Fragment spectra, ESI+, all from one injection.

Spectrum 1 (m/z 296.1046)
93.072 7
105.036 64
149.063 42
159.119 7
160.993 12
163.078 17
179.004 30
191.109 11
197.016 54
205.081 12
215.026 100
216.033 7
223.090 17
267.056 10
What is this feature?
Low-mass fragments fit 93.072 C7H9+. Candidate ion formulas, none certain: C14H19NO4P+ (score 0.48, explains 86%). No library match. It comes off at 275 s.

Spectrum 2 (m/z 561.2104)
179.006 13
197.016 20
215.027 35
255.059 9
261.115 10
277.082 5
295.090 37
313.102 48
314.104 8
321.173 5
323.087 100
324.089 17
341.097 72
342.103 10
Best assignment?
Candidate ion formulas, none certain: C27H33N2O11+ (score 0.22, explains 100%). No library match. It comes off at 275 s.

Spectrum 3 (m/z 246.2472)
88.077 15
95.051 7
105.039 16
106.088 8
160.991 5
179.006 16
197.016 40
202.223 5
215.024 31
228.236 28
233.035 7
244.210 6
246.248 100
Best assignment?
Mass differences fit H2O to 228.236. Low-mass fragments fit 106.088 C4H12NO2+. No confident formula. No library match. It comes off at 276 s.

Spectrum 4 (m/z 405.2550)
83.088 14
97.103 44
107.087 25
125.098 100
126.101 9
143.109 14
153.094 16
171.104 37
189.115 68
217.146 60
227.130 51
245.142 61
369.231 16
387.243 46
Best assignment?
Mass differences fit H2O to 387.243. Low-mass fragments fit 107.087 C8H11+, 97.103 C7H13+. No confident formula. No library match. It comes off at 281 s.

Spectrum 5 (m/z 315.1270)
105.035 37 C7H5O+
149.062 100 C9H9O2+ (C9H10O3 lost)
150.066 10
Annotation?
[M+H]+ of C18H18O5; probably Diethylene glycol dibenzoate, O=C(OCCOCCOC(=O)c1ccccc1)c1ccccc1 or a near isomer. (p = 0.89). It comes off at 286 s.
Possible structures for C18H18O5 [M+H]+ (probability): 0.48 Diethylene glycol dibenzoate, O=C(OCCOCCOC(=O)c1ccccc1)c1ccccc1; 0.52 something else

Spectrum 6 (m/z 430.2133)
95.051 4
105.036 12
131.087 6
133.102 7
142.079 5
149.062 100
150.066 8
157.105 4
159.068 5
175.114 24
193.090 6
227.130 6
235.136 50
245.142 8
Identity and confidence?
Candidate ion formulas, none certain: C26H28N3O3+ (score 0.25, explains 97%). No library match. It comes off at 287 s.

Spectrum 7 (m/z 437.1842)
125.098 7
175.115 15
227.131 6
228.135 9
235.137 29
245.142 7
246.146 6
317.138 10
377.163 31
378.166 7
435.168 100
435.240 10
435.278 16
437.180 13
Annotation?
Likely formula C20H30O9 ([M+Na]+, ion C20H30NaO9+). Much of the strong signal is not assigned to this ion. It comes off at 288 s.

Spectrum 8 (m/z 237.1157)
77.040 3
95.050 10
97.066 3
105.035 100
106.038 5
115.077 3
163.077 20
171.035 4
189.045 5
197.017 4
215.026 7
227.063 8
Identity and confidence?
Candidate ion formulas, none certain: C10H21O4S+ (score 0.18, explains 42%). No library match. It comes off at 288 s.

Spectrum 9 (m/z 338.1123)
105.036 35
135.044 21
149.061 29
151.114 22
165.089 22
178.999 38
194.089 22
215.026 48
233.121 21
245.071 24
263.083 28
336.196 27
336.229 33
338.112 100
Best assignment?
Ion formula probably C18H18NaO5+. The selected precursor is its M+1 isotope peak. It comes off at 291 s.

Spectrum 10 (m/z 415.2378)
81.070 9 C6H9+
83.087 23 C6H11+
97.102 69 C7H13+
107.087 25 C8H11+
125.097 100 C8H13O+
135.083 12 C9H11O+
143.109 8 C8H15O2+
153.093 11 C9H13O2+
171.104 27 C9H15O3+
189.114 48 C9H17O4+
190.120 7
227.130 58 C12H19O4+ (C9H16O4 lost)
397.227 8 C21H33O7+ (H2O lost)
415.237 28 C21H35O8+ precursor
Best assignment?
Ion formula probably C21H35O8+. (p = 0.67). It comes off at 293 s.

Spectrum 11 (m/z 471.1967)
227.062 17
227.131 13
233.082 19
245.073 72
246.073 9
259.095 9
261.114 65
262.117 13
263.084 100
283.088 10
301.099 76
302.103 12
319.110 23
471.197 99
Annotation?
Ion formula probably C24H32NaO8+. This scan alone may not settle the call. Much of the strong signal is not assigned to this ion. It comes off at 293 s.

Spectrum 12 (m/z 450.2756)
97.102 14 C7H13+
107.088 6 C8H11+
125.097 32 C8H13O+
153.094 7 C9H13O2+
171.105 19
189.114 31 C9H17O4+
227.130 100 C12H19O4+
228.132 12
245.072 6
245.141 47 C12H21O5+
246.146 9
397.227 17 C21H33O7+ (2 H2O + NH3 lost)
415.238 24 C21H35O8+ (H2O + NH3 lost)
447.242 6
Annotation?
Ion formula probably C21H40NO9+. It comes off at 294 s.

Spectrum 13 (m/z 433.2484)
83.088 6 C6H11+
97.102 21 C7H13+
107.086 9 C8H11+
125.097 50 C8H13O+
143.109 6 C8H15O2+
153.092 8 C9H13O2+
171.105 26 C9H15O3+
189.114 47 C9H17O4+
227.131 100 C12H19O4+
228.134 13
245.141 51 C12H21O5+ (C9H16O4 lost)
246.146 8
397.226 11 C21H33O7+ (2 H2O lost)
415.238 21 C21H35O8+ (H2O lost)
What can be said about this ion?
Ion formula probably C21H37O9+. It comes off at 294 s.

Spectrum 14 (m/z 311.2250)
81.072 7 C6H9+
105.035 57 C7H5O+
107.087 12 C8H11+
123.081 10 C8H11O+ (C10H20O3 lost)
133.102 10 C10H13+ (C8H18O4 lost)
135.083 9 C9H11O+ (C9H20O3 lost)
139.112 9 C9H15O+ (C9H16O3 lost)
149.062 100 C9H9O2+ (C9H22O2 lost)
151.113 8 C10H15O+ (C8H16O3 lost)
155.108 8 C9H15O2+ (C9H16O2 lost)
215.025 12
217.075 9
235.088 23
293.214 13 C18H29O3+ (H2O lost)
Identity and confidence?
Composition C18H31O4+; not identified further. This scan alone may not settle the call. (p = 0.93). It comes off at 297 s.

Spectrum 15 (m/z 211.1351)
77.041 8 C6H5+ (C6H14O3 lost)
79.054 3
81.035 5 C5H5O+ (C7H14O2 lost)
81.071 3
91.054 5 C7H7+ (C5H12O3 lost)
95.051 18 C6H7O+ (C6H12O2 lost)
105.035 100 C7H5O+ (C5H14O2 lost)
106.038 5
149.061 51 C9H9O2+ (C3H10O lost)
151.114 4
What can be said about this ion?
Likely formula C12H18O3 ([M+H]+, ion C12H19O3+). (p = 0.85). It comes off at 299 s.

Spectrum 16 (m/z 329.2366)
105.035 30 C7H5O+
107.087 5 C8H11+
109.101 7 C8H13+
121.103 3
137.097 7 C9H13O+ (C9H20O4 lost)
139.113 11 C9H15O+ (C9H18O4 lost)
149.062 100 C9H9O2+ (C9H24O3 lost)
149.096 5 C10H13O+ (C8H20O4 lost)
151.113 4 C10H15O+ (C8H18O4 lost)
155.109 8 C9H15O2+ (C9H18O3 lost)
157.123 8 C9H17O2+ (C9H16O3 lost)
166.958 3
197.014 4
293.214 9 C18H29O3+ (2 H2O lost)
What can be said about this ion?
Tentatively the lipid FA 18:2;O3 (C18H32O5, [M+H]+). (p = 0.56). It comes off at 302 s.

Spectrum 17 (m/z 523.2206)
117.071 14 C9H9+
135.081 13 C9H11O+
201.131 27 C14H17O+
261.114 13
295.091 14
343.155 15 C18H24NaO5+ (C6H12O6 lost)
403.179 25
404.181 15
463.199 75
464.204 24
520.336 14
521.311 35
521.351 68
523.220 100 C24H36NaO11+ precursor
Identity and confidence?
Ion formula probably C24H36NaO11+. This scan alone may not settle the call. (p = 0.75). It comes off at 303 s.

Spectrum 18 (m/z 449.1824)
121.104 3 C9H13+
139.114 7 C9H15O+
189.116 3
203.131 4 C10H19O4+
215.025 3
227.130 4 C12H19O4+
241.147 4 C13H21O4+
245.139 7
259.156 5
333.098 27 C15H18NaO7+ (C6H12O2 lost)
334.099 4
447.242 5
447.282 4
449.183 100 C21H30NaO9+ precursor
Best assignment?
Ion formula probably C21H30NaO9+. This scan alone may not settle the call. (p = 0.82). It comes off at 304 s.

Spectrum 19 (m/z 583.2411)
143.087 24 C11H11+
159.117 11 C12H15+
201.129 30 C14H17O+
261.151 7 C16H21O3+
267.156 6
283.133 7 C18H19O3+
343.156 11 C20H23O5+
403.176 28 C22H27O7+ (C6H12O6 lost)
404.179 7
463.198 42 C24H31O9+ (C4H8O4 lost)
464.199 11
523.220 77 C26H35O11+ (C2H4O2 lost)
524.223 21
583.242 100 C28H39O13+ precursor
What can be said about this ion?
Ion formula probably C28H39O13+. This scan alone may not settle the call. (p = 0.78). It comes off at 304 s.

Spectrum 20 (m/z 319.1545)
105.035 8 C7H5O+
106.038 7
149.061 16 C9H9O2+ (C7H15NaO3 lost)
150.066 6
151.067 6
197.015 4
197.118 16 C11H17O3+ (C5H7NaO2 lost)
227.069 3
284.166 3
319.154 100 C16H24NaO5+ precursor
Identity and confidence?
Likely formula C16H24O5 ([M+Na]+, ion C16H24NaO5+). This scan alone may not settle the call. (p = 0.81). It comes off at 306 s.
Possible structures for C16H24O5 [M+Na]+ (probability): 0.11 2-[2-(2-propoxyethoxy)ethoxy]ethyl benzoate, CCCOCCOCCOCCOC(=O)c1ccccc1 (in silico); 0.10 2-[2-(2-propan-2-yloxyethoxy)ethoxy]ethyl benzoate, CC(C)OCCOCCOCCOC(=O)c1ccccc1; 0.79 something else

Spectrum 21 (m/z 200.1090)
106.066 16 C7H8N+ (C6H6O lost)
107.074 16
108.045 21 C6H6NO+ (C7H8 lost)
109.053 100
110.058 5
185.086 6
200.109 25 C13H14NO+ precursor
What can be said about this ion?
Likely formula C13H13NO ([M+H]+, ion C13H14NO+). Likely class: Benzene and substituted derivatives. This scan alone may not settle the call. (p = 0.83). It comes off at 306 s.

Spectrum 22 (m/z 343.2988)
105.034 99 C7H5O+
106.037 7
121.030 7 C7H5O2+
123.118 5 C9H15+
149.060 18 C9H9O2+ (C10H30N2O lost)
163.077 83 C10H11O2+ (C9H28N2O lost)
164.083 13
179.006 5
183.179 5
197.012 8
209.063 11
215.024 16
240.235 100 C15H30NO+ (C4H9NO2 lost)
241.239 14
Which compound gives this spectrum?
Composition C19H39N2O3+; not identified further. Likely class: Carboxylic acids and derivatives. This scan alone may not settle the call. (p = 0.98). It comes off at 314 s.

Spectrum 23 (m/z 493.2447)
125.097 9 C8H13O+
149.062 6 C9H9O2+
153.092 7 C9H13O2+
197.016 9
215.020 9 C8H7O7+
245.141 7 C12H21O5+
249.111 31 C12H18NaO4+
267.056 9
285.066 8
305.140 17
490.286 8
491.268 16
491.298 22
493.249 100 C24H38NaO9+ precursor
What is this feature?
Likely formula C24H38O9 ([M+Na]+, ion C24H38NaO9+). This scan alone may not settle the call. (p = 0.79). It comes off at 315 s.

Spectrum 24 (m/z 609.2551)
143.087 8 C11H11+
227.144 28
287.164 6
309.144 7 C18H22NaO3+
337.107 9
365.137 6
369.170 12 C20H26NaO5+
387.171 16 C18H27O9+
429.193 20 C22H30NaO7+ (C6H12O6 lost)
489.212 34
549.234 55 C26H38NaO11+ (C2H4O2 lost)
550.233 24
607.350 6
609.255 100 C28H42NaO13+ precursor
What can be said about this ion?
Likely formula C28H42O13 ([M+Na]+, ion C28H42NaO13+). This scan alone may not settle the call. (p = 0.88). It comes off at 318 s.

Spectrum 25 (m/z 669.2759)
169.102 9 C13H13+
227.144 23
287.166 7
369.169 6 C20H26NaO5+
409.165 5 C15H30NaO11+
429.192 9 C22H30NaO7+
489.211 14 C24H34NaO9+ (C6H12O6 lost)
490.214 5
549.234 29
550.237 9
609.255 59 C28H42NaO13+ (C2H4O2 lost)
610.257 18
611.261 4
669.276 100 C30H46NaO15+ precursor
Identity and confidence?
Likely formula C30H46O15 ([M+Na]+, ion C30H46NaO15+). This scan alone may not settle the call. (p = 0.70). It comes off at 319 s.

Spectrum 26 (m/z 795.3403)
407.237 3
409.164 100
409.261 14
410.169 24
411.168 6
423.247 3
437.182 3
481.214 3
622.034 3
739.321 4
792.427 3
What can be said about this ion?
Likely formula C22H26O6 ([2M+Na]+, ion C44H52NaO12+). This ion alone may not settle the call. (p = 0.86). It comes off at 323 s.

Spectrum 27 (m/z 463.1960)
149.062 2 C9H9O2+
227.129 3
233.078 3 C11H14NaO4+
243.085 13
245.140 2
255.160 2
341.154 2
347.112 15 C16H20NaO7+ (C6H12O2 lost)
348.112 2
375.142 2
389.223 1
461.256 2
461.289 3
463.196 100 C22H32NaO9+ precursor
What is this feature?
Likely formula C22H32O9 ([M+Na]+, ion C22H32NaO9+). This scan alone may not settle the call. (p = 0.83). It comes off at 323 s.

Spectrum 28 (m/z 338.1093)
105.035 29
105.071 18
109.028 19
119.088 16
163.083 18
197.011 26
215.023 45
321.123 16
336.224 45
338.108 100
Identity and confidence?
Ion formula probably C18H18NaO5+. The selected precursor is its M+1 isotope peak. It comes off at 324 s.

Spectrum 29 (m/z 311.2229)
83.086 4 C6H11+
93.070 8 C7H9+
95.087 6 C7H11+
105.034 42 C7H5O+
107.087 5 C8H11+
119.050 17 C8H7O+ (C10H24O3 lost)
125.099 5 C8H13O+ (C10H18O3 lost)
131.084 6
133.102 5 C10H13+ (C8H18O4 lost)
135.083 5 C9H11O+ (C9H20O3 lost)
147.046 6 C9H7O2+ (C9H24O2 lost)
149.060 100 C9H9O2+ (C9H22O2 lost)
149.096 5 C10H13O+ (C8H18O3 lost)
215.023 5
Identity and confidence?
Composition C18H31O4+; not identified further. This scan alone may not settle the call. (p = 0.93). It comes off at 329 s.

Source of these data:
Source: Homo sapiens
Mass spectrometer: maXis
Preparation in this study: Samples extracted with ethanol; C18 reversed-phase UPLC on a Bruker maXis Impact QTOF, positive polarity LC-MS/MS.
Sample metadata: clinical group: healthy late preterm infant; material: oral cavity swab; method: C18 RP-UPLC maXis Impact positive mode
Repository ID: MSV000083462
